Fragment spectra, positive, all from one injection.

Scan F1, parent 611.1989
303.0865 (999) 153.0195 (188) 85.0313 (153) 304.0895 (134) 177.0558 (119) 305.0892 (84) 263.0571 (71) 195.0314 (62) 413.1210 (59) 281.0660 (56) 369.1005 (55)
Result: [M+H]+ of C28H34O15; a weak lead is Hesperidin, COc1ccc(C2CC(=O)c3c(O)cc(OC4OC(COC5OC(C)C(O)C(O)C5O)C(O)C(O)C4O)cc3O2)cc1O or something close to it. Retention 277 s.
Candidates for C28H34O15 [M+H]+, with the chance of each: Hesperidin, COc1ccc(C2CC(=O)c3c(O)cc(OC4OC(COC5OC(C)C(O)C(O)C5O)C(O)C(O)C4O)cc3O2)cc1O (51%) | Neohesperidin, COc1ccc(C2CC(=O)c3c(O)cc(OC4OC(CO)C(O)C(O)C4OC4OC(C)C(O)C(O)C4O)cc3O2)cc1O (15%) | none of these (34%)
Peak formulas, by exact mass: 369.1005 C20H17O7+ | 303.0865 C16H15O6+ | 281.0660 C13H13O7+ | 263.0571 C13H11O6+ | 195.0314 C9H7O5+ | 177.0558 C10H9O3+ | 153.0195 C7H5O4+

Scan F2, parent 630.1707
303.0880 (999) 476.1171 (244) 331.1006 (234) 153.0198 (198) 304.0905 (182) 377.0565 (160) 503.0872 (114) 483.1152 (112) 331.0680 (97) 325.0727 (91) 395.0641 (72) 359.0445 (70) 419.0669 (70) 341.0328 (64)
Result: Tentative formulas, best first: C26H32NO17+, score 0.35. Retention 246 s.

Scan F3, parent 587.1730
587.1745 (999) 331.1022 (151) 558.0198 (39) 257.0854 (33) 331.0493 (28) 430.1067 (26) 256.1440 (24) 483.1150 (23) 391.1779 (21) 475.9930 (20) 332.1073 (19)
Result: [M+Na]+ of C27H32O13; a weak lead is CC1OC(OCC2OC(Oc3cc(O)c4c(c3)OC(c3ccccc3)CC4=O)C(O)C(O)C2O)C(O)C(O)C1O or something close to it. Another ion of the same compound would help confirm this. Retention 269 s.
Peak formulas, by exact mass: 587.1745 C27H32NaO13+ (precursor) | 257.0854 C15H13O4+

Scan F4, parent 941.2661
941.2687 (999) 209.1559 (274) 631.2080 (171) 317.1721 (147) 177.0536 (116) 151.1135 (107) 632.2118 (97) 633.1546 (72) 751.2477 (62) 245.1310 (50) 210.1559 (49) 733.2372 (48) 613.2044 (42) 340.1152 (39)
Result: C43H50NaO22+; most likely C43H50O22 as [M+Na]+. No structure assigned. Another ion of the same compound would help confirm this. Retention 255 s.
Peak formulas, by exact mass: 941.2687 C43H50NaO22+ (precursor) | 317.1721 C17H26NaO4+ | 209.1559 C13H21O2+ | 177.0536 C8H10NaO3+ | 151.1135 C10H15O+

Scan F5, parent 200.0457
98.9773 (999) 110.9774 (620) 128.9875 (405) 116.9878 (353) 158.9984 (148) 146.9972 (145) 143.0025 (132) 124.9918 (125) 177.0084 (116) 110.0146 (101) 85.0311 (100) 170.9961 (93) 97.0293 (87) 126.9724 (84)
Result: Probably not a sample metabolite as such: calcium adduct ion, CaC4H13N2O3Na+. Retention 14 s.

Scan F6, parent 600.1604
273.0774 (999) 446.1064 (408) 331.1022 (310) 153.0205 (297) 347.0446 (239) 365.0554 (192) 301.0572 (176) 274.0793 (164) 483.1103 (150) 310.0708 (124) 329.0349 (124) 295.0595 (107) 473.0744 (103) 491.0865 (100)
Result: Tentative formulas, best first: C25H30NO16+, score 0.36. Retention 237 s.

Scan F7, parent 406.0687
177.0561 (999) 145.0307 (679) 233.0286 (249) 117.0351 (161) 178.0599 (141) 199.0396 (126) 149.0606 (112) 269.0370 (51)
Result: Best ion formula, uncertain: C13H22NNaO8PS+. Another ion of the same compound would help confirm this. Retention 99 s.
Peak formulas, by exact mass: 177.0561 C10H9O3+ | 149.0606 C9H9O2+ | 117.0351 C8H5O+

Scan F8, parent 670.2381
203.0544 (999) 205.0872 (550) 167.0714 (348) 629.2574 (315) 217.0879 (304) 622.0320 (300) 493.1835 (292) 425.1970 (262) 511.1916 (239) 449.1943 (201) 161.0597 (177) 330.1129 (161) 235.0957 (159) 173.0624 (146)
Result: Best ion formula, uncertain: C30H40NO16+. Retention 227 s.
Peak formulas, by exact mass: 425.1970 C25H29O6+ | 217.0879 C13H13O3+ | 205.0872 C12H13O3+ | 173.0624 C11H9O2+ | 167.0714 C9H11O3+ | 161.0597 C10H9O2+

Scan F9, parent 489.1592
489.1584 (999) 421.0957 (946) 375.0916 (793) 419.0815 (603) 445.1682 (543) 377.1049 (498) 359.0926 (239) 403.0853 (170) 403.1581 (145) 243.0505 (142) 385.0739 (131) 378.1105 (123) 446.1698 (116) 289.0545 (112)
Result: Losses from the precursor: CO2 to 445.1682, C5H8 to 421.0957, C3H2O3 to 403.1581. Retention 211 s.

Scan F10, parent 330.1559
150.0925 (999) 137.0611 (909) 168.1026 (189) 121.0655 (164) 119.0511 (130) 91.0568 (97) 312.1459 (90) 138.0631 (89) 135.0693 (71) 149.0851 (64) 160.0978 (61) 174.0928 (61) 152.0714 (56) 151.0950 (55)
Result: Best ion formula, uncertain: C15H24NO7+. Retention 21 s.
Peak formulas, by exact mass: 312.1459 C15H22NO6+ loss of H2O | 174.0928 C11H12NO+ | 168.1026 C9H14NO2+ | 160.0978 C7H14NO3+ | 152.0714 C8H10NO2+ | 150.0925 C9H12NO+ | 137.0611 C8H9O2+ | 121.0655 C8H9O+ | 119.0511 C8H7O+

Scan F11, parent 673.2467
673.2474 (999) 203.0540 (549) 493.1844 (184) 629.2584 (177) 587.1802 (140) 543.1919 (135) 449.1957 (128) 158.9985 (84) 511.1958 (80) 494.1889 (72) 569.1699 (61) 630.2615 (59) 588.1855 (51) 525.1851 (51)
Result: [M+Na]+ of C32H42O14; a weak lead is CC1(C)OC2CC(=O)OCC23C1CC(=O)C1(C)C3CCC(C)(C(OC2OC(CO)C(O)C(O)C2O)c2ccoc2)C12OC2C(=O)O or something close to it. Retention 225 s.
Candidates for C32H42O14 [M+Na]+, with the chance of each: CC1(C)OC2CC(=O)OCC23C1CC(=O)C1(C)C3CCC(C)(C(OC2OC(CO)C(O)C(O)C2O)c2ccoc2)C12OC2C(=O)O (54%) | Ichangin 4-glucoside, CC(C)(O)C1CC(=O)C2(C)C(CCC3(C)C(c4ccoc4)OC(=O)C4OC432)C12COC(=O)CC2OC1OC(CO)C(O)C(O)C1O (5%) | none of these (41%)
Peak formulas, by exact mass: 673.2474 C32H42NaO14+ (precursor) | 629.2584 C31H42NaO12+ loss of CO2 | 511.1958 C26H32NaO9+ | 493.1844 C26H30NaO8+ | 203.0540 C6H12NaO6+

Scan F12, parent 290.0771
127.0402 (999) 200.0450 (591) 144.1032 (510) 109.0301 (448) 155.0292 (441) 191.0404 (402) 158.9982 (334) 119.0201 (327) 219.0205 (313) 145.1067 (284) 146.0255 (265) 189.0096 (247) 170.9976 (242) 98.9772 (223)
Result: No confident match or formula. Retention 16 s.

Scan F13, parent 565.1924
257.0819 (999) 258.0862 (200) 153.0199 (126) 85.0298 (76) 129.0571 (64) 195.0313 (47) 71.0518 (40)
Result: [M+H]+ of C27H32O13; a weak lead is CC1OC(OCC2OC(Oc3cc(O)c4c(c3)OC(c3ccccc3)CC4=O)C(O)C(O)C2O)C(O)C(O)C1O or something close to it. Class: Flavonoids. Retention 270 s.
Candidates for C27H32O13 [M+H]+, with the chance of each: CC1OC(OCC2OC(Oc3cc(O)c4c(c3)OC(c3ccccc3)CC4=O)C(O)C(O)C2O)C(O)C(O)C1O (24%) | Pinocembrin 7-rhamnosylglucoside, CC1OC(OC2C(Oc3cc(O)c4c(c3)OC(c3ccccc3)CC4=O)OC(CO)C(O)C2O)C(O)C(O)C1O (17%) | CC1OC(OC2C(O)C(CO)OC(Oc3cc(O)c4c(c3)OC(c3ccccc3)CC4=O)C2O)C(O)C(O)C1O (4%) | none of these (55%)
Peak formulas, by exact mass: 257.0819 C15H13O4+ | 195.0313 C9H7O5+ | 153.0199 C7H5O4+ | 129.0571 C6H9O3+ | 85.0298 C4H5O2+

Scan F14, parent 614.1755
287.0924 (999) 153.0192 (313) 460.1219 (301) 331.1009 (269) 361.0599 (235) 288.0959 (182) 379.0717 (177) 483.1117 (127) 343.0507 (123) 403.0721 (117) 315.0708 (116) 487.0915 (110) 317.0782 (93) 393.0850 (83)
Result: Tentative formulas, best first: C26H32NO16+, score 0.43. Retention 272 s.

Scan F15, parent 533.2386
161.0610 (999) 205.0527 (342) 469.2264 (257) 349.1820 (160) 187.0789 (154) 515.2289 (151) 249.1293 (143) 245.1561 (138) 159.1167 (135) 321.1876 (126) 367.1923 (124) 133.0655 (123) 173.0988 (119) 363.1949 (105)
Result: C28H37O10+; most likely C28H36O10 as [M+H]+. No structure assigned. This scan alone may not settle the call. Retention 256 s.
Candidates for C28H36O10 [M+H]+, with the chance of each: Nomilinic acid, CC(=O)OC(CC(=O)O)C1(C)C(C(C)(C)O)CC(=O)C2(C)C1CCC1(C)C(c3ccoc3)OC(=O)C3OC312 (44%) | CC(=O)OC(C)(C)C1C(=O)CC2(C)C(CCC3(C)C(c4ccoc4)OC(=O)C4OC432)C1(C)C(O)CC(=O)O (5%) | CC(=O)OC1CC2C(C)(C)OC(=O)CC(O)C2(C)C2C(O)CC3(C)C(c4ccoc4)OC(=O)C4OC43C12C (4%) | none of these (47%)
Peak formulas, by exact mass: 515.2289 C28H35O9+ loss of H2O | 469.2264 C27H33O7+ loss of CH2O2 + H2O | 367.1923 C23H27O4+ | 363.1949 C24H27O3+ | 349.1820 C23H25O3+ | 321.1876 C22H25O2+ | 249.1293 C18H17O+ | 245.1561 C16H21O2+ | 205.0527 C11H9O4+ | 173.0988 C12H13O+ | 161.0610 C10H9O2+ | 159.1167 C12H15+ | 133.0655 C9H9O+

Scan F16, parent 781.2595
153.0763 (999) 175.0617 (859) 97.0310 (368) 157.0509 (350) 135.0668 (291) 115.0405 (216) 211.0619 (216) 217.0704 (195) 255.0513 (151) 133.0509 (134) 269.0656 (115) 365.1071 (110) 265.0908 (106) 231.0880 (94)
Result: Best ion formula, uncertain: C29H49O24+. Retention 27 s.
Peak formulas, by exact mass: 269.0656 C12H13O7+ | 265.0908 C17H13O3+ | 255.0513 C11H11O7+ | 231.0880 C10H15O6+ | 217.0704 C9H13O6+ | 211.0619 C10H11O5+ | 175.0617 C7H11O5+ | 157.0509 C7H9O4+ | 153.0763 C5H13O5+ | 135.0668 C5H11O4+ | 133.0509 C5H9O4+ | 115.0405 C5H7O3+

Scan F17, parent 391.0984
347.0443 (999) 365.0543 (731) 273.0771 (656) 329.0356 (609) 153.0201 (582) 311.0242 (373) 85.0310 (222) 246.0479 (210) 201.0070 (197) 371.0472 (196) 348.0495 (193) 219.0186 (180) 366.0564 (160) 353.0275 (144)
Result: Best ion formula, uncertain: C17H20NaO9+. This scan alone may not settle the call. Some main peaks are unassigned, so the spectrum may be mixed. Retention 206 s.

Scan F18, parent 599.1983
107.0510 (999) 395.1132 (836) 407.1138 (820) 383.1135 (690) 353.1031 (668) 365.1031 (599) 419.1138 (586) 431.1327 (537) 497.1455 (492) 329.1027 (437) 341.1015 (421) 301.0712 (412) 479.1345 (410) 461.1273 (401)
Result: Likely Phloretin + C-Hex, C-Hex, O=C(CCc1ccc(O)cc1)c1c(O)c(C2OC(CO)C(O)C(O)C2O)c(O)c(C2OC(CO)C(O)C(O)C2O)c1O (C27H34O15, [M+H]+). Retention 227 s.
Candidates for C27H34O15 [M+H]+, with the chance of each: Phloretin + C-Hex, C-Hex, O=C(CCc1ccc(O)cc1)c1c(O)c(C2OC(CO)C(O)C(O)C2O)c(O)c(C2OC(CO)C(O)C(O)C2O)c1O (75%) | O=C(CCc1cc(C2OC(CO)C(O)C(O)C2O)c(O)c(C2OC(CO)C(O)C(O)C2O)c1)c1c(O)cc(O)cc1O (4%) | none of these (21%)
Peak formulas, by exact mass: 497.1455 C26H25O10+ | 479.1345 C26H23O9+ | 431.1327 C22H23O9+ | 419.1138 C24H19O7+ | 341.1015 C19H17O6+ | 329.1027 C18H17O6+ | 301.0712 C16H13O6+ | 107.0510 C7H7O+ hydroxybenzyl

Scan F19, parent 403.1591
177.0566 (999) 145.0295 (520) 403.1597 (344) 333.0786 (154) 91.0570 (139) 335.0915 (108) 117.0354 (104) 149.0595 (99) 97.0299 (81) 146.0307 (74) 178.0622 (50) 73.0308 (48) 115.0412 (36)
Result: No confident match or formula. Retention 181 s.

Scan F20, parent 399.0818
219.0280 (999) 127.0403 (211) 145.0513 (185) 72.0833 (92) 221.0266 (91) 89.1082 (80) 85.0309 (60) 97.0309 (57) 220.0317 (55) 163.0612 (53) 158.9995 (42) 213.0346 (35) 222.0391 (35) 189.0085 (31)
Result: Tentative formulas, best first: C13H16N6O7P+, score 0.10. Fragments with one fitting formula: 89.1082 C4H13N2+. Retention 14 s.

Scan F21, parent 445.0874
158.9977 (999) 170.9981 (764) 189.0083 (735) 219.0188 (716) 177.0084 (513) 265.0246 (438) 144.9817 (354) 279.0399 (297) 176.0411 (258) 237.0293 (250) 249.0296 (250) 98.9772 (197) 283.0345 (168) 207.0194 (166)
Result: Tentative formulas, best first: C16H21N4O7S2+, score 0.09. Losses from the precursor: C6H10O5 to 283.0345, C6H12O6 to 265.0246. Retention 14 s.

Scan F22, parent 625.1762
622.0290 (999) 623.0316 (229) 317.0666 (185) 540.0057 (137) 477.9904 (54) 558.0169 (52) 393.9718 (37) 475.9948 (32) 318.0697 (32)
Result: Composition C28H33O16+; not identified further. Some main peaks are unassigned, so the spectrum may be mixed. Retention 239 s.

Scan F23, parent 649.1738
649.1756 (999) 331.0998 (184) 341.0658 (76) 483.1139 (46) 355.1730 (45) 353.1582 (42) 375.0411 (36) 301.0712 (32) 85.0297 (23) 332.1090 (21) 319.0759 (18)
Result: C28H34NaO16+; most likely C28H34O16 as [M+Na]+. No structure assigned. This scan alone may not settle the call. Retention 205 s.
Candidates for C28H34O16 [M+Na]+, with the chance of each: COc1cc(O)c(C2CC(=O)c3c(O)cc(OC4OC(COC5OC(C)C(O)C(O)C5O)C(O)C(O)C4O)cc3O2)cc1O (6%) | COc1c(O)cc(C2CC(=O)c3c(O)cc(OC4OC(COC5OC(C)C(O)C(O)C5O)C(O)C(O)C4O)cc3O2)cc1O (in silico) (6%) | none of these (88%)
Peak formulas, by exact mass: 649.1756 C28H34NaO16+ (precursor) | 85.0297 C4H5O2+

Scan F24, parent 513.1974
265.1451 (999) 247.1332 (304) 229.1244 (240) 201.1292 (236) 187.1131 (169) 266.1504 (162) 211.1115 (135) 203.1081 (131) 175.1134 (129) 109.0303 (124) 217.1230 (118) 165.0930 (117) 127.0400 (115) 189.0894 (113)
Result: C24H33O12+; most likely C24H32O12 as [M+H]+. No structure assigned. Retention 202 s.
Peak formulas, by exact mass: 265.1451 C15H21O4+ | 247.1332 C15H19O3+ | 229.1244 C15H17O2+ | 217.1230 C14H17O2+ | 211.1115 C15H15O+ | 203.1081 C13H15O2+ | 201.1292 C14H17O+ | 187.1131 C13H15O+ | 175.1134 C12H15O+ | 165.0930 C10H13O2+ | 127.0400 C6H7O3+ | 109.0303 C6H5O2+

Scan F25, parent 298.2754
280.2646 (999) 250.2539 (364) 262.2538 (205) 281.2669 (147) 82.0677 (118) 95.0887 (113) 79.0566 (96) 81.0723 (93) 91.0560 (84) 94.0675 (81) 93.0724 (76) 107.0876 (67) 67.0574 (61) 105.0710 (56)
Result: Tentatively the lipid SPB 18:2;O2 (C18H35NO2, [M+H]+). Retention 380 s.
Peak formulas, by exact mass: 280.2646 C18H34NO+ loss of H2O | 262.2538 C18H32N+ loss of 2 H2O | 250.2539 C17H32N+ loss of CH4O2 | 107.0876 C8H11+ | 105.0710 C8H9+ | 94.0675 C6H8N+ | 91.0560 C7H7+

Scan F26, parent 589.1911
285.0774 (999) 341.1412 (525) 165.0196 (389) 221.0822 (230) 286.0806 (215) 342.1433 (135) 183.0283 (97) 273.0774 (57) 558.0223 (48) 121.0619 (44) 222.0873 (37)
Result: C29H33O13+; most likely C29H32O13 as [M+H]+. No structure assigned. Retention 301 s.
Peak formulas, by exact mass: 341.1412 C20H21O5+ | 285.0774 C16H13O5+ | 273.0774 C15H13O5+ | 221.0822 C12H13O4+ | 165.0196 C8H5O4+

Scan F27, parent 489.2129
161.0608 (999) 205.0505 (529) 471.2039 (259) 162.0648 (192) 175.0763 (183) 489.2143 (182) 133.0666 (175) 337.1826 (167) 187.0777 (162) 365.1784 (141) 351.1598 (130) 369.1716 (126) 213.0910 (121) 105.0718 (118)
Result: C26H33O9+; most likely C26H32O9 as [M+H]+. No structure assigned. Retention 231 s.
Candidates for C26H32O9 [M+H]+, with the chance of each: CC1(C)OC(=O)CC(O)C2(C)C1CC(=O)C1(C)C2C(O)CC2(C)C(c3ccoc3)OC(=O)C3OC321 (47%) | Ichangin, CC(C)(O)C1CC(=O)C2(C)C(CCC3(C)C(c4ccoc4)OC(=O)C4OC432)C12COC(=O)CC2O (4%) | none of these (49%)
Peak formulas, by exact mass: 489.2143 C26H33O9+ (precursor) | 471.2039 C26H31O8+ loss of H2O | 369.1716 C22H25O5+ | 365.1784 C23H25O4+ | 351.1598 C22H23O4+ | 337.1826 C22H25O3+ | 213.0910 C14H13O2+ | 205.0505 C11H9O4+ | 187.0777 C12H11O2+ | 175.0763 C11H11O2+ | 161.0608 C10H9O2+ | 133.0666 C9H9O+ | 105.0718 C8H9+

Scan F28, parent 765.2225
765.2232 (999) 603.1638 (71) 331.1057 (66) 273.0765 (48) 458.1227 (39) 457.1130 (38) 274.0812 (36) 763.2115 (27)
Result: [M+Na]+ of C33H42O19; a weak lead is CC1OC(OC2C(Oc3cc(O)c4c(c3)OC(c3ccc(OC5OC(CO)C(O)C(O)C5O)cc3)CC4=O)OC(CO)C(O)C2O)C(O)C(O)C1O or something close to it. Retention 210 s.
Candidates for C33H42O19 [M+Na]+, with the chance of each: CC1OC(OC2C(Oc3cc(O)c4c(c3)OC(c3ccc(OC5OC(CO)C(O)C(O)C5O)cc3)CC4=O)OC(CO)C(O)C2O)C(O)C(O)C1O (8%) | CC1OC(OCC2OC(Oc3cc(O)c4c(c3)OC(c3ccc(OC5OC(CO)C(O)C(O)C5O)cc3)CC4=O)C(O)C(O)C2O)C(O)C(O)C1O (5%) | none of these (87%)

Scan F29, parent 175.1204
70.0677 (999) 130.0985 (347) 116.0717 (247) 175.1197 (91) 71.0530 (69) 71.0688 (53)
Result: Likely Arginine, NC(N)=NCCCC(N)C(=O)O (C6H14N4O2, [M+H]+). Some main peaks are unassigned, so the spectrum may be mixed. Retention 15 s.

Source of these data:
Source given for the study: food metagenome
MS platform: maXis
Extract: ethanol-water
Method: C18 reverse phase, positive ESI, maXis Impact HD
Material: food
Title: GFOP - Food - Plate1-26;28
Repository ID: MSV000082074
